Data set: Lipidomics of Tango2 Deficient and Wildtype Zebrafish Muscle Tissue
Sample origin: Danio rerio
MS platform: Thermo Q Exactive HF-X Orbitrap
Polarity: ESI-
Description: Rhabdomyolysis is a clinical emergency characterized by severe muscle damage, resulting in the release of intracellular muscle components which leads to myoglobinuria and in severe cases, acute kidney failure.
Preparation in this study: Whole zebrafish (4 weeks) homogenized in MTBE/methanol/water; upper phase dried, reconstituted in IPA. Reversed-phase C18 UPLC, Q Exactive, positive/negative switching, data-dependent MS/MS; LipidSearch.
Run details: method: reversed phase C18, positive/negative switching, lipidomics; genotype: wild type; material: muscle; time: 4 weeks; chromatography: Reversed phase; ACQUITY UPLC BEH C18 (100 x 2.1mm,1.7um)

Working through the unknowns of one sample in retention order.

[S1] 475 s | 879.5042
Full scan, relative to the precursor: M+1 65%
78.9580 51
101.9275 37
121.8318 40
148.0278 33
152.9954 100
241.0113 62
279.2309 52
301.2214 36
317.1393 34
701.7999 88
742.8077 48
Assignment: The ion is C47H76O13P-. This scan alone may not settle the call.

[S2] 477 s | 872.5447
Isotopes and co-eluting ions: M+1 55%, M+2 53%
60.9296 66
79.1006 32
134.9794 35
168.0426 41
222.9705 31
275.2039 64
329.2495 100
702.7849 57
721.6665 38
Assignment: Probably PC 40:9, C48H78NO8P, as [M+HCOO]-.

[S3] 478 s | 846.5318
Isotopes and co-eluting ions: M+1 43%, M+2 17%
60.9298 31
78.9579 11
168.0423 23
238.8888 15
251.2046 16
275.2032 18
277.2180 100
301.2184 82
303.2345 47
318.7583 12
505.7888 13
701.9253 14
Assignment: Probably PE 40:8, C45H74NO8P, as [M+CH3COO]-. Another ion of the same compound would help confirm this. (p = 0.76).
Peak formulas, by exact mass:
  303.2345 C20H31O2-
  301.2184 C20H29O2-
  277.2180 C18H29O2-
  275.2032 C18H27O2-

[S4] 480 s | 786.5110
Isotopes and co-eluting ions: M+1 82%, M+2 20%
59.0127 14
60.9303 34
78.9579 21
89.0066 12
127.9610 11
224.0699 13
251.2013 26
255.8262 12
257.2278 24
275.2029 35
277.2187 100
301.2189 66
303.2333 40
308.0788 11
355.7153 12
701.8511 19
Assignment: Ion C45H73NO8P-, likely [M-H]- of C45H74NO8P; structure open. Class: Glycerophospholipids. This scan alone may not settle the call. (p = 0.91).
Candidates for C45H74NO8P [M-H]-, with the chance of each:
  CCC=CCC=CCC=CCC=CCC=CCCCC(=O)OC(COC(=O)CCCCC=CCC=CCC=CCCCCC)COP(=O)(O)OCCN(C)C 16%
  CCC=CCC=CCC=CCC=CCC=CCCCC(=O)OCC(COP(=O)(O)OCCN(C)C)OC(=O)CCCCCCCC=CCC=CCC=CCC 15%
  something else 69%
Peak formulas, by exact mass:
  303.2333 C20H31O2-
  301.2189 C20H29O2-
  277.2187 C18H29O2-
  275.2029 C18H27O2-
  257.2278 C19H29-
  224.0699 C7H15NO5P-

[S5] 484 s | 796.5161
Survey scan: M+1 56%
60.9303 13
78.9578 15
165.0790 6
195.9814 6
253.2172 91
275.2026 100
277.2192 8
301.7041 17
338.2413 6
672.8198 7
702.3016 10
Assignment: Ion C43H75NO10P-, likely [M+HCOO]- of C42H74NO8P; structure open.

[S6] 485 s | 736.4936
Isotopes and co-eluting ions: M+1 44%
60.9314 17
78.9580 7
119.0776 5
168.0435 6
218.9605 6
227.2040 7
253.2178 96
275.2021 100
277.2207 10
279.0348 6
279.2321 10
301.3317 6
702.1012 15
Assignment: Ion formula probably C41H71NO8P-. Another ion of the same compound would help confirm this. (p = 0.74).
Peak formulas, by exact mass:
  275.2021 C18H27O2-
  253.2178 C16H29O2-
  168.0435 C4H11NO4P-

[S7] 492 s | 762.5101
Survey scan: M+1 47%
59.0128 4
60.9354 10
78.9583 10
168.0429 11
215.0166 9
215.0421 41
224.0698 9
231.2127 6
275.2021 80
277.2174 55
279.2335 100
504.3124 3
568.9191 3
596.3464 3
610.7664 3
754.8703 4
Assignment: Probably PE 38:6, C43H74NO8P, as [M-H]-. This scan alone may not settle the call. (p = 0.79).
Peak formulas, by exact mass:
  279.2335 C18H31O2-
  277.2174 C18H29O2-
  275.2021 C18H27O2-
  231.2127 C17H27-
  224.0698 C7H15NO5P-
  168.0429 C4H11NO4P-

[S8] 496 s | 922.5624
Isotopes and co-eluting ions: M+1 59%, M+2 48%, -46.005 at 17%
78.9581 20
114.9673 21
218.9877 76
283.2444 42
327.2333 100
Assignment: The ion is C53H81NO10P-. Class: Glycerophospholipids. This scan alone may not settle the call. (p = 0.94).
Peak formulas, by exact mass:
  283.2444 C21H31-
